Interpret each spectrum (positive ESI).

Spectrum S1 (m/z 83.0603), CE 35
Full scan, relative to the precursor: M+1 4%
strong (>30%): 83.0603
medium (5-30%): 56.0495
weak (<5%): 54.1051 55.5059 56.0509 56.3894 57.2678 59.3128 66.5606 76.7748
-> Ion formula C4H7N2+; adduct and structure open. This scan alone may not settle the call. RT 10.8 min.

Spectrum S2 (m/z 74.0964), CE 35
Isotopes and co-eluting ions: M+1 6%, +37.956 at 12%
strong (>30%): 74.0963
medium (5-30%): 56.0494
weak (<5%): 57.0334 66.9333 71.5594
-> Ion formula C4H12N+; adduct and structure open. May be an in-source fragment. RT 10.8 min.

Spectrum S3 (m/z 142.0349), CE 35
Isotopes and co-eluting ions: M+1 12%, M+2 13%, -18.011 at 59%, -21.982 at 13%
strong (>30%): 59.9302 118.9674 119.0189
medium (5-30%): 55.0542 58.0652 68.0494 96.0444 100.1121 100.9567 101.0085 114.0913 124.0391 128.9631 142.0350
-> Not annotated. RT 10.8 min.

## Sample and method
Sample origin: Homo sapiens
Mass spectrometer: Thermo Orbitrap Fusion Lumos Tribrid
Sample: clinical group: leukemia; method: HILIC positive mode; material: pre-infusion CD19 CAR-T cells; sample source: CAR-T cells; outcome: Short term responders
Project: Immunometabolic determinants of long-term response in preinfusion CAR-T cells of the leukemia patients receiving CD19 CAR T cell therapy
